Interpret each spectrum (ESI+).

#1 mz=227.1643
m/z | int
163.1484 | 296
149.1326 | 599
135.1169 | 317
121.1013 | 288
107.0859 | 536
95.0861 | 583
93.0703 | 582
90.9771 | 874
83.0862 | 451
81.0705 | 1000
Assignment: Precursor loses CH2O2 + H2O to 163.1484. C13H23O3+; most likely C13H22O3 as [M+H]+. No structure assigned. Retention time: 4.3 min.

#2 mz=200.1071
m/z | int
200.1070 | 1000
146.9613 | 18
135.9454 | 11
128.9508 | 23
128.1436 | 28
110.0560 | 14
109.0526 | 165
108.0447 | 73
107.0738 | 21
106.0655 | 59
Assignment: C13H14NO+; most likely C13H13NO as [M+H]+. No structure assigned. Class: Benzene and substituted derivatives. Retention time: 4.3 min.
Structure candidates for C13H13NO [M+H]+, most likely first: p-(p-Toluidino)phenol, Cc1ccc(Nc2ccc(O)cc2)cc1: 0.16 | 4-(2-methylanilino)phenol, Cc1ccccc1Nc1ccc(O)cc1: 0.03 | not listed: 0.81

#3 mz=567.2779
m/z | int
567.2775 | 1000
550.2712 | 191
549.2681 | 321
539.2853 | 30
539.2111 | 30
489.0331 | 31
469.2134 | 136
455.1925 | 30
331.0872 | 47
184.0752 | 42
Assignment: Precursor loses H2O to 549.2681. Ion formula probably C27H44NaO11+. A better scan would help confirm this. Retention time: 4.3 min.

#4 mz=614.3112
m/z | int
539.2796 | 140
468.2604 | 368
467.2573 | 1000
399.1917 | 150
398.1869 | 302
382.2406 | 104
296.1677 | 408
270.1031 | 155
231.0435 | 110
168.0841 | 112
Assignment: Precursor loses C2H5NO2 to 539.2796. Retention time: 4.4 min.

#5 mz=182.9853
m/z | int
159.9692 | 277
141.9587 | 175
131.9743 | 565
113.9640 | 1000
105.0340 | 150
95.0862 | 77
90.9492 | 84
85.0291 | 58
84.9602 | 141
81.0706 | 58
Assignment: Likely inorganic or metal-containing ion. Retention time: 4.4 min.

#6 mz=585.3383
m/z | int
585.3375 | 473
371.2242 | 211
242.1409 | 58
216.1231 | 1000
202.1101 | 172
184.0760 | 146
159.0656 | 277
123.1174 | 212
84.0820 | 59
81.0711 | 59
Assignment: Ion formula probably C29H49N2O10+. Retention time: 4.4 min.

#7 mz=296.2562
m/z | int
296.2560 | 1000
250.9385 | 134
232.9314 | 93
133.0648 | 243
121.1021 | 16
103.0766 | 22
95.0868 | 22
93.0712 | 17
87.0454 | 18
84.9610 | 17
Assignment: The ion is C16H35NNaO2+. This ion alone may not settle the call. Retention time: 4.4 min.

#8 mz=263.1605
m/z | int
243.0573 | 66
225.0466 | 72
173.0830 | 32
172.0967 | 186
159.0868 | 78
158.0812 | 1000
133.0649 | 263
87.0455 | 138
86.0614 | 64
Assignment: Precursor loses C3H9NO2 to 172.0967. Ion formula probably C11H23N2O5+. A better scan would help confirm this. Retention time: 4.4 min.

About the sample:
Source: Zea mays
Acquired on: Q-Exactive
Method: Q-Exactive LC-MS/MS
Health: healthy
Project: 3D-Maize I
